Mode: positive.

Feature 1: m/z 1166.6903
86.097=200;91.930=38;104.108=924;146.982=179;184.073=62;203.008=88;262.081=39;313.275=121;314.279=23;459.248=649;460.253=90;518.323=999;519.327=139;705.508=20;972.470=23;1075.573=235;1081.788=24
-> Low-mass fragments fit 104.108 C5H14NO+, 86.097 C5H12N+. Commonly read as 104.108 (choline), though other structures fit. Observed at 3.9 min.

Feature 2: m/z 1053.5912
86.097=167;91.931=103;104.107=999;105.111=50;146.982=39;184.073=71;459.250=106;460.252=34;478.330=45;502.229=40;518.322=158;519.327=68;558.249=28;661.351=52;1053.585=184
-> Low-mass fragments fit 104.107 C5H14NO+, 86.097 C5H12N+. Commonly read as 104.107 (choline), though other structures fit. Observed at 3.9 min.

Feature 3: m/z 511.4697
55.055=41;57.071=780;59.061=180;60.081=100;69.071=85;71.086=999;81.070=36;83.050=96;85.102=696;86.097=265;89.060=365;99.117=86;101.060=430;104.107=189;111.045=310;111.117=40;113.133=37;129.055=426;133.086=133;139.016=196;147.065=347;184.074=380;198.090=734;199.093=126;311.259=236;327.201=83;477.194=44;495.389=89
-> Low-mass fragments fit 104.107 C5H14NO+, 99.117 C7H15+, 89.060 C4H9O2+, 86.097 C5H12N+, 85.102 C6H13+, 71.086 C5H11+, 69.071 C5H9+, 60.081 C3H10N+, 59.061 C2H7N2+, 57.071 C4H9+. Commonly read as 104.107 (choline), 89.060 (polyethylene glycol unit), though other structures fit. Observed at 4.0 min.

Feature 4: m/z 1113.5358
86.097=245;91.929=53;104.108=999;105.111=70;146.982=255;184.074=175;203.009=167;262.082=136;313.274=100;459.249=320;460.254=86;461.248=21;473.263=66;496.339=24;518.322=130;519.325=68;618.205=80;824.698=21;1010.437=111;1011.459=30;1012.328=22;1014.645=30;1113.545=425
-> Low-mass fragments fit 104.108 C5H14NO+, 86.097 C5H12N+. Commonly read as 104.108 (choline), though other structures fit. Observed at 3.9 min.

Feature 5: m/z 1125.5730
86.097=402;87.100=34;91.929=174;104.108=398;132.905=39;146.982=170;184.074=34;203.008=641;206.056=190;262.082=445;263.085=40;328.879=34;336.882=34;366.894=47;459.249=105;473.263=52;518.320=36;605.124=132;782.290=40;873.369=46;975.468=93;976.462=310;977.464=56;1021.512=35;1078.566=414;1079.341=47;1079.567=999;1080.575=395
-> Precursor loses CH2O2 to 1079.567. Low-mass fragments fit 104.108 C5H14NO+, 86.097 C5H12N+. Commonly read as 104.108 (choline), though other structures fit. Observed at 3.8 min.

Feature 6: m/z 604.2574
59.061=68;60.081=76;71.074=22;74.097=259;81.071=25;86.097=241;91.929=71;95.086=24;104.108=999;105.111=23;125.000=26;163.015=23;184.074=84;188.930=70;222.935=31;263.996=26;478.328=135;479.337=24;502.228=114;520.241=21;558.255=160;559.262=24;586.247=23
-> Precursor loses CH2O2 to 558.255. Low-mass fragments fit 104.108 C5H14NO+, 86.097 C5H12N+, 74.097 C4H12N+, 60.081 C3H10N+, 59.061 C2H7N2+. Commonly read as 104.108 (choline), though other structures fit. Observed at 3.9 min.

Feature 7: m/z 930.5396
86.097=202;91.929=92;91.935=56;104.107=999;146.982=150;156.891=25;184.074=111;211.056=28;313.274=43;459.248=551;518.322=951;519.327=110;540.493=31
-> Low-mass fragments fit 104.107 C5H14NO+, 86.097 C5H12N+. Commonly read as 104.107 (choline), though other structures fit. Observed at 4.0 min.

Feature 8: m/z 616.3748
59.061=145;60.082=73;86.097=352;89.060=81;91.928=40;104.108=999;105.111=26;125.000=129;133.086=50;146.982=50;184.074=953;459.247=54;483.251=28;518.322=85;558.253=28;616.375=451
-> Low-mass fragments fit 104.108 C5H14NO+, 89.060 C4H9O2+, 86.097 C5H12N+, 60.082 C3H10N+, 59.061 C2H7N2+. Commonly read as 104.108 (choline), though other structures fit. Observed at 4.0 min.

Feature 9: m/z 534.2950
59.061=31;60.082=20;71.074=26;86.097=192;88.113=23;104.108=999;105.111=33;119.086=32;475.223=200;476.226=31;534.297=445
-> Probably LPC 16:0, C24H50NO7P, as [M+K]+. (p = 0.83). Observed at 3.9 min.
Assigned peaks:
- m/z 86.097 C5H12N+
- m/z 104.108 C5H14NO+
- m/z 475.223 C21H41KO7P+ (C3H9N lost)
- m/z 534.297 precursor

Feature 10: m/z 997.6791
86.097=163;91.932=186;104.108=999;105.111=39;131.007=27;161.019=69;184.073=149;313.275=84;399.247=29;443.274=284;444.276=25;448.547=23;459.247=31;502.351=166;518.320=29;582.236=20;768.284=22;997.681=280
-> Low-mass fragments fit 104.108 C5H14NO+, 86.097 C5H12N+. Commonly read as 104.108 (choline), though other structures fit. Observed at 3.9 min.

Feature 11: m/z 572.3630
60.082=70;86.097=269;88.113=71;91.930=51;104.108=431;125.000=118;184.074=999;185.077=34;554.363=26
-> A weak lead: LPC 22:5, C30H52NO7P, [M+H]+. The selected precursor is its M+2 isotope peak. (p = 0.52). Observed at 3.8 min.

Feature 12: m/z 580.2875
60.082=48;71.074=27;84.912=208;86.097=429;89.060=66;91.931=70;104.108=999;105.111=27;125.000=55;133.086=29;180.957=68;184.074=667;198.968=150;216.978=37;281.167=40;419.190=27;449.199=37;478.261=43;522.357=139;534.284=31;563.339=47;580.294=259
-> Low-mass fragments fit 104.108 C5H14NO+, 89.060 C4H9O2+, 86.097 C5H12N+. Commonly read as 104.108 (choline), though other structures fit. Observed at 3.8 min.

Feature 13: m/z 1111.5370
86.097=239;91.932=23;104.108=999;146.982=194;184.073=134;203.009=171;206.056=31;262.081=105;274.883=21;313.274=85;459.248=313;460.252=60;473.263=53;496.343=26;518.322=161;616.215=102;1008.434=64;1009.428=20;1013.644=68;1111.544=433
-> Low-mass fragments fit 104.108 C5H14NO+, 86.097 C5H12N+. Commonly read as 104.108 (choline), though other structures fit. Observed at 3.9 min.

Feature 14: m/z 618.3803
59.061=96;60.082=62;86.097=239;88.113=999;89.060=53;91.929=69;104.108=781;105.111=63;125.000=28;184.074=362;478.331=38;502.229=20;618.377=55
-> Low-mass fragments fit 104.108 C5H14NO+, 89.060 C4H9O2+, 88.113 C5H14N+, 86.097 C5H12N+, 60.082 C3H10N+, 59.061 C2H7N2+. Commonly read as 104.108 (choline), though other structures fit. Observed at 4.0 min.

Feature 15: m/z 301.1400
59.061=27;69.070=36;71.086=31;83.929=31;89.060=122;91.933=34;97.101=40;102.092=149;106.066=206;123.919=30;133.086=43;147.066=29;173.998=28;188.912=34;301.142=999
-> Low-mass fragments fit 106.066 C7H8N+, 97.101 C7H13+, 89.060 C4H9O2+, 71.086 C5H11+, 69.070 C5H9+, 59.061 C2H7N2+. Commonly read as 89.060 (polyethylene glycol unit), though other structures fit. Formula candidates: C13H21N2O6+ (72% of fragment height). Observed at 4.0 min.

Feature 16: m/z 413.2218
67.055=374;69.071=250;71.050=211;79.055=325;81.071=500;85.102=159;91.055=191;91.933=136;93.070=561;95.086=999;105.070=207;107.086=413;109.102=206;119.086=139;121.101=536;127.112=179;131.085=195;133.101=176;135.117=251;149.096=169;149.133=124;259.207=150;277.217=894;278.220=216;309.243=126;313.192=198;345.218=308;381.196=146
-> Precursor loses CH4O to 381.196. Low-mass fragments fit 135.117 C10H15+, 121.101 C9H13+, 109.102 C8H13+, 107.086 C8H11+, 105.070 C8H9+, 95.086 C7H11+, 93.070 C7H9+, 91.055 C7H7+, 85.102 C6H13+, 81.071 C6H9+, 79.055 C6H7+, 69.071 C5H9+, 67.055 C5H7+. Commonly read as 91.055 (benzyl or tropylium), though other structures fit. Observed at 3.9 min.

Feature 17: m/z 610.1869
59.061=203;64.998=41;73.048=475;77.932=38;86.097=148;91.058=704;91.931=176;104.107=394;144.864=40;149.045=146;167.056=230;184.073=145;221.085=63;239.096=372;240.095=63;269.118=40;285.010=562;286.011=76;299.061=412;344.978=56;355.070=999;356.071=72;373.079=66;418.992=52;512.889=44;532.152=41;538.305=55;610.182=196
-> Reads as siloxane background ion. (p = 0.95). Observed at 4.0 min.

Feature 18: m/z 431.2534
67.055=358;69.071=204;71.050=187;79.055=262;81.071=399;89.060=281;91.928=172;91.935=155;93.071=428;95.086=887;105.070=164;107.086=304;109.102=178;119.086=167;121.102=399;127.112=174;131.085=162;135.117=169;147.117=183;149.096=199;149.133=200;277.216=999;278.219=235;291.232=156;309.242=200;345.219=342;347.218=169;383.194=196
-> Low-mass fragments fit 149.133 C11H17+, 121.102 C9H13+, 109.102 C8H13+, 107.086 C8H11+, 105.070 C8H9+, 95.086 C7H11+, 93.071 C7H9+, 89.060 C4H9O2+, 81.071 C6H9+, 79.055 C6H7+, 69.071 C5H9+, 67.055 C5H7+. Commonly read as 89.060 (polyethylene glycol unit), though other structures fit. Formula candidates: C22H40O6P+ (96% of fragment height); C24H35N2O5+ (96% of fragment height). Observed at 3.8 min.

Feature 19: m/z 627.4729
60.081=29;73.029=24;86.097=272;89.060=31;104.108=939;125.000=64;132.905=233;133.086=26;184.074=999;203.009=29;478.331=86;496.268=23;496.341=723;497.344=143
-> C31H68N2O8P+; most likely C31H64NO8P as [M+NH4]+. No structure assigned. Likely class: Glycerophospholipids. (p = 0.82). Observed at 3.9 min.
Assigned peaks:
- m/z 86.097 C5H12N+
- m/z 104.108 C5H14NO+
- m/z 125.000 C2H6O4P+
- m/z 496.341 C24H51NO7P+
Ranked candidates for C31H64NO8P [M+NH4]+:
- CCCCCCCCCCCCCCCC(=O)OCC(COP(=O)([O-])OCC[N+](C)(C)C)OC(O)CCCCCC (in silico), p=0.07
- CCCCCCCCCCCCCCCC(=O)OCC(COP(=O)([O-])OCC[N+](C)(C)C)OCCCCCCCO (in silico), p=0.06
- not listed, p=0.87

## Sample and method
Species: Homo sapiens
Acquired on: Q-Exactive
Preparation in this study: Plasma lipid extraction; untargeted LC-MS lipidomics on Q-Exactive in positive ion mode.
Clinical group: normal control
Material: plasma
Method: positive mode LC-MS, Q-Exactive
Project: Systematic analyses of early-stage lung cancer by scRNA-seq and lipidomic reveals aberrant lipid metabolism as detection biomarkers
